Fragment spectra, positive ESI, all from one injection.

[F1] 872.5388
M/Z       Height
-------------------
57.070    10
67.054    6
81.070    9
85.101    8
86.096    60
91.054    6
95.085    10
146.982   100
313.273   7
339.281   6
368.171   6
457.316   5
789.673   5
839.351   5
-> Fragments with one fitting formula: 95.085 C7H11+, 91.054 C7H7+, 86.096 C5H12N+, 85.101 C6H13+, 81.070 C6H9+, 67.054 C5H7+, 57.070 C4H9+. No formula scored well. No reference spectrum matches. RT = 6.0 min

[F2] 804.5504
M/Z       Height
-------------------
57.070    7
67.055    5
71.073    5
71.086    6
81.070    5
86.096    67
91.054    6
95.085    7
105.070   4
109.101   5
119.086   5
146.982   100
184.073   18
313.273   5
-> C44H80NNaO8P+; most likely C44H80NO8P as [M+Na]+. No structure assigned. Likely class: Glycerophospholipids. Estimated probability 0.75. RT = 6.0 min.
Assigned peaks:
- 313.273 C19H37O3+
- 146.982 C2H5NaO4P+
- 119.086 C9H11+
- 109.101 C8H13+
- 105.070 C8H9+
- 95.085 C7H11+
- 91.054 C7H7+
- 86.096 C5H12N+
- 81.070 C6H9+
- 71.086 C5H11+
- 67.055 C5H7+
- 57.070 C4H9+

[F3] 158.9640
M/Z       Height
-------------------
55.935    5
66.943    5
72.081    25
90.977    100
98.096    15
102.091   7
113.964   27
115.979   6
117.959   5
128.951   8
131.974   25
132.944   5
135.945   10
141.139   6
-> Reads as inorganic or metal-containing ion. Estimated probability 0.80. RT = 6.0 min

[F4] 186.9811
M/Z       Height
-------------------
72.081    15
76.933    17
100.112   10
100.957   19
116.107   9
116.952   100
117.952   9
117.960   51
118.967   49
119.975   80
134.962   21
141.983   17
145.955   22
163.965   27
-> Reads as inorganic or metal-containing ion. Estimated probability 0.80. RT = 6.0 min

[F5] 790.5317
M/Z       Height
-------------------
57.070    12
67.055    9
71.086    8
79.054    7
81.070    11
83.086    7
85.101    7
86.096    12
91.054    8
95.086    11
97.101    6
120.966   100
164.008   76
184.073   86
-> Ion formula probably C43H78NNaO8P+. Likely class: Glycerophospholipids. Estimated probability 0.58. RT = 6.0 min.
Assigned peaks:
- 164.008 C2H8NNaO4P+
- 97.101 C7H13+
- 95.086 C7H11+
- 91.054 C7H7+
- 86.096 C5H12N+
- 85.101 C6H13+
- 83.086 C6H11+
- 81.070 C6H9+
- 79.054 C6H7+
- 71.086 C5H11+
- 67.055 C5H7+
- 57.070 C4H9+

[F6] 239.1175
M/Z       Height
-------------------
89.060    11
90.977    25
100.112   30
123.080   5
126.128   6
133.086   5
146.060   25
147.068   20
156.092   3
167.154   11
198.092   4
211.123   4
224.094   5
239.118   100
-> Ion formula probably C15H15N2O+. The call may need more than this one scan. RT = 6.1 min

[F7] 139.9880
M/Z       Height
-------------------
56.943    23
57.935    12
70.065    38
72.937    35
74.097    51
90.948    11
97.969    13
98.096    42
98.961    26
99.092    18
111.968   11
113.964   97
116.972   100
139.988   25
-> Reads as inorganic or metal-containing ion. This scan alone may not settle the call. Estimated probability 0.78. RT = 6.1 min

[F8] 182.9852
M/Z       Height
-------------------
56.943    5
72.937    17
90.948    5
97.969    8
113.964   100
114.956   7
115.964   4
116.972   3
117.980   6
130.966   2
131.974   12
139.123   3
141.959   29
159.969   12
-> Reads as inorganic or metal-containing ion. Estimated probability 0.80. RT = 6.1 min

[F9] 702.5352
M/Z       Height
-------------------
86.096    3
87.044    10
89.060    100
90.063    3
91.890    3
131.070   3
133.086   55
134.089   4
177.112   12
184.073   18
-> C35H76NO12+; most likely C35H72O12 as [M+NH4]+. No structure assigned. Estimated probability 0.84. RT = 6.1 min.
Chance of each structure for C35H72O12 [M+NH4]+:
- CCCCCCCCCCCCCOCCOCCOCCOCCOCCOCCOCCOCCOCCOCCOCCO, p=0.46
- CC(C)CCCCCCCCCCOCCOCCOCCOCCOCCOCCOCCOCCOCCOCCOCCO, p=0.04
- not listed, p=0.50
Assigned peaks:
- 184.073 C9H12O4+•
- 177.112 C8H17O4+
- 133.086 C6H13O3+
- 89.060 C4H9O2+
- 87.044 C4H7O2+

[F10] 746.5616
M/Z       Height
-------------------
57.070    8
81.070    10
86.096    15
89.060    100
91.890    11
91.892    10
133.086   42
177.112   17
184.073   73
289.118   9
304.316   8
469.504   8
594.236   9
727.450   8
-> Fragments with one fitting formula: 133.086 C6H13O3+, 89.060 C4H9O2+, 86.096 C5H12N+, 81.070 C6H9+, 57.070 C4H9+. No formula scored well. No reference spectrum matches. RT = 6.1 min

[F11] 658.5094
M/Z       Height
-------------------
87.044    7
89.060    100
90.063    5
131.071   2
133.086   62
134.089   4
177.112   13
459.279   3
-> C33H72NO11+; most likely C33H68O11 as [M+NH4]+. No structure assigned. Estimated probability 0.74. RT = 6.1 min.
Chance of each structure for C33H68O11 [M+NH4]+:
- CCCCCCCCCCCC(C)OCCOCCOCCOCCOCCOCCOCCOCCOCCOCCO, p=0.21
- C13-Alcohol-10-ethoxylate, CCCCCCCCCCCCCOCCOCCOCCOCCOCCOCCOCCOCCOCCOCCO, p=0.17
- not listed, p=0.62
Assigned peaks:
- 177.112 C8H17O4+
- 133.086 C6H13O3+
- 89.060 C4H9O2+
- 87.044 C4H7O2+

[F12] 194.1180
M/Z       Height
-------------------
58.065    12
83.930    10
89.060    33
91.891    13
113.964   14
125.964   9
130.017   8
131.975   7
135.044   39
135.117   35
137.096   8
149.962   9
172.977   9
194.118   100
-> Ion formula probably C11H16NO2+. Estimated probability 0.80. RT = 6.1 min.
Chance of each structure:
- (3-carboxyphenyl)methyl-trimethylazanium, C[N+](C)(C)Cc1cccc(C(=O)O)c1 as [M]+, p=0.30
- (4-carboxyphenyl)methyl-trimethylazanium, C[N+](C)(C)Cc1ccc(C(=O)O)cc1 as [M]+, p=0.17
- 1,3-Benzodioxolylbutanamine, CCC(N)Cc1ccc2c(c1)OCO2 as [M+H]+, p=0.07
- not listed, p=0.46
Assigned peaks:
- 194.118 C11H16NO2+ (precursor)
- 137.096 C9H13O+ (loss of C2H3NO)
- 135.117 C10H15+ (loss of CHNO2)
- 135.044 C8H7O2+ (loss of C3H9N)
- 58.065 C3H8N+

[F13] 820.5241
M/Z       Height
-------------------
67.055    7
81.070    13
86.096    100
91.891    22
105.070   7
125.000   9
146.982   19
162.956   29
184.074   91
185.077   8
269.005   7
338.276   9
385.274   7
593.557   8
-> Fragments with one fitting formula: 105.070 C8H9+, 86.096 C5H12N+, 81.070 C6H9+, 67.055 C5H7+. No formula scored well. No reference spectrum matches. RT = 6.2 min

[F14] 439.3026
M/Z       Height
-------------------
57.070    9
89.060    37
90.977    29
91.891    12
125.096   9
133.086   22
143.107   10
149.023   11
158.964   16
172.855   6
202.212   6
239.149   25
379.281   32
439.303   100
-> Precursor loses C2H4O2 to 379.281. Fragments with one fitting formula: 143.107 C8H15O2+, 133.086 C6H13O3+, 125.096 C8H13O+, 89.060 C4H9O2+, 57.070 C4H9+. No formula scored well. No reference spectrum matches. RT = 6.2 min

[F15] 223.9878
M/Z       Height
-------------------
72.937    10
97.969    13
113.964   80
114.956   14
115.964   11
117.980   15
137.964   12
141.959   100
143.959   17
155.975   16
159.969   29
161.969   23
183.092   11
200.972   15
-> Reads as inorganic or metal-containing ion. Estimated probability 0.80. RT = 6.3 min

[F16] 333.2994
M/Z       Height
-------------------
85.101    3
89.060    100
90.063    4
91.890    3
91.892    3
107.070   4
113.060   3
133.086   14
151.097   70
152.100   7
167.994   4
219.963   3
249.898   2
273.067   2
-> [M+H]+ of C19H40O4; a weak lead is 2-[2-(2-tridecoxyethoxy)ethoxy]ethanol, CCCCCCCCCCCCCOCCOCCOCCO or something close to it. Likely class: Organooxygen compounds. Estimated probability 0.60. RT = 6.3 min.
Chance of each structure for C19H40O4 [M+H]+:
- 2-[2-(2-tridecoxyethoxy)ethoxy]ethanol, CCCCCCCCCCCCCOCCOCCOCCO, p=0.60
- 2-[2-[2-(11-methyldodecoxy)ethoxy]ethoxy]ethanol, CC(C)CCCCCCCCCCOCCOCCOCCO, p=0.04
- not listed, p=0.36
Assigned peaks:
- 151.097 C6H15O4+
- 107.070 C4H11O3+

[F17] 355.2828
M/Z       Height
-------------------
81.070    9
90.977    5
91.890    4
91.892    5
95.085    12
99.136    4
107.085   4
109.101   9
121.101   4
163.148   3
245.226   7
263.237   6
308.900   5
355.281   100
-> Fragments with one fitting formula: 163.148 C12H19+, 121.101 C9H13+, 109.101 C8H13+, 107.085 C8H11+, 95.085 C7H11+, 81.070 C6H9+. Tentative formulas, best first: C21H39O4+, score 0.20. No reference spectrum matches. RT = 6.3 min

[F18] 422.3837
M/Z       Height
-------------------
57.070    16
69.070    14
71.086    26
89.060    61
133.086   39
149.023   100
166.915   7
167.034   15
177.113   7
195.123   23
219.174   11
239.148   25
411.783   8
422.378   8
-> Ion formula probably C23H52NO5+. Estimated probability 0.51. RT = 6.3 min.
Assigned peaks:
- 219.174 C15H23O+
- 195.123 C8H19O5+
- 71.086 C5H11+
- 69.070 C5H9+
- 57.070 C4H9+

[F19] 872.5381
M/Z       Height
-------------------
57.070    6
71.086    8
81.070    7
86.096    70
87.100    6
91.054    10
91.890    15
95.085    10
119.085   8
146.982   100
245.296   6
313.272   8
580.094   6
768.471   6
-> Fragments with one fitting formula: 119.085 C9H11+, 95.085 C7H11+, 91.054 C7H7+, 86.096 C5H12N+, 81.070 C6H9+, 71.086 C5H11+, 57.070 C4H9+. No formula scored well. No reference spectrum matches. RT = 6.3 min

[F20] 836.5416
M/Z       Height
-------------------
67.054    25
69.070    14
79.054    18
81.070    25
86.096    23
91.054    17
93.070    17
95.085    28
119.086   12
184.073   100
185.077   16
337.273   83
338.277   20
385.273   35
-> C46H79NO10P+; most likely C46H78NO10P as [M+H]+. No structure assigned. Likely class: Glycerophospholipids. Estimated probability 0.90. RT = 6.3 min.
Assigned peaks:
- 385.273 C25H37O3+
- 337.273 C21H37O3+
- 184.073 C5H15NO4P+
- 119.086 C9H11+
- 95.085 C7H11+
- 93.070 C7H9+
- 91.054 C7H7+
- 86.096 C5H12N+
- 81.070 C6H9+
- 79.054 C6H7+
- 69.070 C5H9+
- 67.054 C5H7+

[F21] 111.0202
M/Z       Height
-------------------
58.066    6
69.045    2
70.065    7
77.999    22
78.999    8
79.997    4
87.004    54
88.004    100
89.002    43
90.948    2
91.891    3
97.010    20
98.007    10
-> No formula scored well. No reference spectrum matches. RT = 6.4 min

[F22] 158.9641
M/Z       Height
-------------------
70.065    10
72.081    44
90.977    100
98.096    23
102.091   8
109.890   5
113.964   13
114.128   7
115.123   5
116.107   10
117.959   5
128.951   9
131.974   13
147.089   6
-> Reads as inorganic or metal-containing ion. This scan alone may not settle the call. Estimated probability 0.78. RT = 6.4 min

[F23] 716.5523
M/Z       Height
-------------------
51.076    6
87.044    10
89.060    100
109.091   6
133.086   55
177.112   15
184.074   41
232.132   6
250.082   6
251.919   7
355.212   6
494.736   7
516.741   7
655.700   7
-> Fragments with one fitting formula: 133.086 C6H13O3+, 89.060 C4H9O2+, 87.044 C4H7O2+. No formula scored well. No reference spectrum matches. RT = 6.4 min

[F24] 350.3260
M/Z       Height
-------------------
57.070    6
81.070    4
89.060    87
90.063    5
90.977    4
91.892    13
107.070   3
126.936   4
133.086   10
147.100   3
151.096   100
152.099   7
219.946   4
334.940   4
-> C19H44NO4+; most likely C19H40O4 as [M+NH4]+. No structure assigned. This scan alone may not settle the call. Estimated probability 0.79. RT = 6.4 min.
Chance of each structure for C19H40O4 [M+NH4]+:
- 2-[2-(2-tridecoxyethoxy)ethoxy]ethanol, CCCCCCCCCCCCCOCCOCCOCCO, p=0.27
- 2-[2-(2-tridecan-2-yloxyethoxy)ethoxy]ethanol, CCCCCCCCCCCC(C)OCCOCCOCCO, p=0.04
- 2-[2-[2-(11-methyldodecoxy)ethoxy]ethoxy]ethanol, CC(C)CCCCCCCCCCOCCOCCOCCO, p=0.03
- not listed, p=0.66
Assigned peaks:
- 151.096 C6H15O4+
- 57.070 C4H9+

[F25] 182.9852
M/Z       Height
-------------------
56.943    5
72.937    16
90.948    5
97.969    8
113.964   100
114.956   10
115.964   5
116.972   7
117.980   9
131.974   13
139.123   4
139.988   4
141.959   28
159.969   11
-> Reads as inorganic or metal-containing ion. Estimated probability 0.80. RT = 6.5 min

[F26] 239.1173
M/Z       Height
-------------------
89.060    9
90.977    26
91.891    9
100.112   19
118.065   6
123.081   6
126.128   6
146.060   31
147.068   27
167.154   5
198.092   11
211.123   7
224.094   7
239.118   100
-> The ion is C15H15N2O+. This scan alone may not settle the call. Estimated probability 0.93. RT = 6.5 min.
Assigned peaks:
- 239.118 C15H15N2O+ (precursor)
- 224.094 C14H12N2O+•
- 211.123 C14H15N2+ (loss of CO)
- 198.092 C13H12NO+ (loss of C2H3N)
- 147.068 C9H9NO+•
- 146.060 C9H8NO+ (loss of C6H7N)
- 123.081 C8H11O+
- 118.065 C8H8N+

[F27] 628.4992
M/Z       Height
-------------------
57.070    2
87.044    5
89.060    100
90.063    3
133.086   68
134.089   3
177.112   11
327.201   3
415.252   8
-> [M+NH4]+ of C32H66O10; a weak lead is CCCCCCCCCCCCCCOCCOCCOCCOCCOCCOCCOCCOCCOCCO or something close to it. Likely class: Organooxygen compounds. Estimated probability 0.65. RT = 6.5 min.
Chance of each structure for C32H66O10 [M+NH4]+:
- CCCCCCCCCCCCCCOCCOCCOCCOCCOCCOCCOCCOCCOCCO, p=0.65
- not listed, p=0.35
Assigned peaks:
- 415.252 C18H39O10+
- 177.112 C8H17O4+
- 133.086 C6H13O3+
- 89.060 C4H9O2+
- 87.044 C4H7O2+

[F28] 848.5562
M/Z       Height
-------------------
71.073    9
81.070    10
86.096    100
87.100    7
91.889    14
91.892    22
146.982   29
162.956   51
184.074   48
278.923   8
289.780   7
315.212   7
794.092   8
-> Tentatively the lipid PC 38:4 (C46H84NO8P, [M+K]+). This ion alone may not settle the call. Estimated probability 0.53. RT = 6.5 min.
Assigned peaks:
- 162.956 C2H5KO4P+
- 86.096 C5H12N+
- 81.070 C6H9+

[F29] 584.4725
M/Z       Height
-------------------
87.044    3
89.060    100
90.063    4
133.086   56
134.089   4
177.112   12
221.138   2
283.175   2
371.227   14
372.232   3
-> [M+NH4]+ of C30H62O9; a weak lead is CCCCCCCCCCCCCCOCCOCCOCCOCCOCCOCCOCCOCCO or something close to it. Likely class: Organooxygen compounds. Estimated probability 0.60. RT = 6.5 min.
Chance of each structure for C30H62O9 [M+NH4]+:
- CCCCCCCCCCCCCCOCCOCCOCCOCCOCCOCCOCCOCCO, p=0.60
- not listed, p=0.40
Assigned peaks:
- 371.227 C16H35O9+
- 177.112 C8H17O4+
- 133.086 C6H13O3+
- 89.060 C4H9O2+

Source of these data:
Species: Mus sp.
Mass spectrometer: Q Exactive
Preparation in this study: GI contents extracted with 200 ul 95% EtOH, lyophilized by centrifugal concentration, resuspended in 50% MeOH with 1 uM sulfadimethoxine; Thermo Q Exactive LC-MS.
Run details: material: large intestine lumen contents
Dataset: Mice GI lumen contents
